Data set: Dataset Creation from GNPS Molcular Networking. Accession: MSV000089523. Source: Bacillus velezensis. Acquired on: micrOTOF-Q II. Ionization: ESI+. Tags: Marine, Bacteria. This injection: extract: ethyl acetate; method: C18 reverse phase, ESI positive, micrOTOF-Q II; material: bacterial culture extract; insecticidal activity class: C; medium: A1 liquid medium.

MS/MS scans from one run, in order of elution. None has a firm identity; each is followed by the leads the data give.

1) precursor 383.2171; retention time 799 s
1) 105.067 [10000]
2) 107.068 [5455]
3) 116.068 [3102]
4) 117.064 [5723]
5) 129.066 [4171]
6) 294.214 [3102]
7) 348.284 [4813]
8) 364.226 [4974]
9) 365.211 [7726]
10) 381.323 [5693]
By mass alone: 117.064 C4H9N2O2+, 107.068 C4H11O3+. Formula: undetermined. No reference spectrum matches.

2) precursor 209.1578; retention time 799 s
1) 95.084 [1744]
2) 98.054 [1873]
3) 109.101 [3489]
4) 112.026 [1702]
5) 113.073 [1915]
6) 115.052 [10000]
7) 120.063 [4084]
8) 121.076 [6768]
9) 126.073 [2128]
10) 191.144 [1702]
By mass alone: 120.063 C4H10NO3+. Formula: undetermined. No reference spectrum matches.

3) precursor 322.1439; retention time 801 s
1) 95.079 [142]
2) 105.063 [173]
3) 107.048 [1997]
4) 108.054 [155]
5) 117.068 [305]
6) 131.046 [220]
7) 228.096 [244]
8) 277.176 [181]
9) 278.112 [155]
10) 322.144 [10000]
Candidate ion formulas, none certain: C12H24N3O5S+, score 0.13. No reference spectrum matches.

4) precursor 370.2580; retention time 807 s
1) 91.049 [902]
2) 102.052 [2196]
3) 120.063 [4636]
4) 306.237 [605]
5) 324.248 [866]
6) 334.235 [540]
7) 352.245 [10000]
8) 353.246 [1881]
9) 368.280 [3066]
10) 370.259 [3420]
Best ion formula, uncertain: C20H36NO5+.

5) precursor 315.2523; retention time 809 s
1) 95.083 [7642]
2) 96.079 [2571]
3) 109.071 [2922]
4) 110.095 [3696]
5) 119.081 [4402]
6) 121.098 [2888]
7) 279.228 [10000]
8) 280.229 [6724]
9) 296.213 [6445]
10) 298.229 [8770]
Losses from the precursor: 2 H2O to 279.228. Formula: undetermined. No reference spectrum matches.

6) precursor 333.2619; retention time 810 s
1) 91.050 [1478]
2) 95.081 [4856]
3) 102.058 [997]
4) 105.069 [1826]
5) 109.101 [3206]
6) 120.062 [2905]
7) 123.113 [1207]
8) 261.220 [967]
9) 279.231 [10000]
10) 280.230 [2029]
Best ion formula, uncertain: C18H37O5+. Confidence 0.54.
Assigned peaks: 105.069 C8H9+ | 109.101 C8H13+ | 261.220 C18H29O+ (H8O4 lost) | 279.231 C18H31O2+ (3 H2O lost)

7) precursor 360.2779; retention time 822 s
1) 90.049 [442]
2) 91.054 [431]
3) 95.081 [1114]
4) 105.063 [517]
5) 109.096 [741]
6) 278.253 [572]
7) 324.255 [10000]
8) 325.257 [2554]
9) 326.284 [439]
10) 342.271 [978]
Losses from the precursor: 2 H2O to 324.255. Candidate ion formulas, none certain: C19H38NO5+, score 0.57. The first would be C19H37NO5 as [M+H]+. Under C19H38NO5+: fragments: 324.255 C19H34NO3+, 91.054 C7H7+. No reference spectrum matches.

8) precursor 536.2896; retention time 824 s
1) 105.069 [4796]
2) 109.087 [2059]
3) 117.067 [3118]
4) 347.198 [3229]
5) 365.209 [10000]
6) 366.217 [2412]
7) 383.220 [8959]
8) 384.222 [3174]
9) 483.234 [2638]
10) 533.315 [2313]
Candidate ion formulas, none certain: C34H38N3O3+, score 0.22. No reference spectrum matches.
